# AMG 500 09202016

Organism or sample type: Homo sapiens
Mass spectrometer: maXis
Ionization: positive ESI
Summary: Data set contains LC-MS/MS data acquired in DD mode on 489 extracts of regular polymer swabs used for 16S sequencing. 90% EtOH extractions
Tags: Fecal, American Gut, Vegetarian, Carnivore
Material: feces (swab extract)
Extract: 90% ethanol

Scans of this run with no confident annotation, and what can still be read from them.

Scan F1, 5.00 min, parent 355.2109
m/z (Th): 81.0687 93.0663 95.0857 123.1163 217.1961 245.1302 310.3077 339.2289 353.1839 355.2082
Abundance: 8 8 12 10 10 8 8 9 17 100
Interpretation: Small ions: 123.1163 C9H15+.

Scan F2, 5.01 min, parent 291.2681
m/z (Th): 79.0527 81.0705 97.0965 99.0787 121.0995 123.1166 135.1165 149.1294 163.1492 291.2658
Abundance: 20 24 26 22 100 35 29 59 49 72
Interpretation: Composition C20H35O+; not identified further. Much of the strong signal is not assigned to this ion.

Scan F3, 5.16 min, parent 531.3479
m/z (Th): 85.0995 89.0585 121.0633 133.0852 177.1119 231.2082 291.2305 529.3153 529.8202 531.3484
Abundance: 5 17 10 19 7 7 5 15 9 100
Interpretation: Small ions: 133.0852 C6H13O3+.

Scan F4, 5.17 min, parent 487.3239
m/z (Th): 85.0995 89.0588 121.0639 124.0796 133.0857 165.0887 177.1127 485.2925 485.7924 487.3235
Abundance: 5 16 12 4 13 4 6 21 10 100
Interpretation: Small ions: 133.0857 C6H13O3+, 121.0639 C8H9O+, 89.0588 C4H9O2+.

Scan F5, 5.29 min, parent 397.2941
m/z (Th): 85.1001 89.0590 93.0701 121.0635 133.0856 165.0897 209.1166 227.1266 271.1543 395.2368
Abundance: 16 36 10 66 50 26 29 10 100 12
label: [C6H13+] - [C7H9+] [C8H9O+] - [C10H13O2+] [C12H17O3+ (C11H24O2 lost)] [C12H19O4+ (C11H22O lost)] - -
Interpretation: Composition C23H41O5+; not identified further. Confidence 0.98.

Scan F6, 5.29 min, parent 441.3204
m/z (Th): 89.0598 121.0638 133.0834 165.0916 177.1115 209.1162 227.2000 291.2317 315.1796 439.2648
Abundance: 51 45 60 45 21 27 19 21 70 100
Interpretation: Ion formula probably C25H45O6+.

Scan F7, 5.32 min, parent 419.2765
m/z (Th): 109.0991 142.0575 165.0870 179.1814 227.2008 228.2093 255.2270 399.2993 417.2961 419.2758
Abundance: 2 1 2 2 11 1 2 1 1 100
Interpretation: Composition C23H40NaO5+; not identified further. This ion alone may not settle the call.

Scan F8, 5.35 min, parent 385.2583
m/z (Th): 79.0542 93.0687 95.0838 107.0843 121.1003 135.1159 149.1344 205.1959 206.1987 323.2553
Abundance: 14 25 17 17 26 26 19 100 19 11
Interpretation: Ion formula probably C21H37O6+. This scan alone may not settle the call.
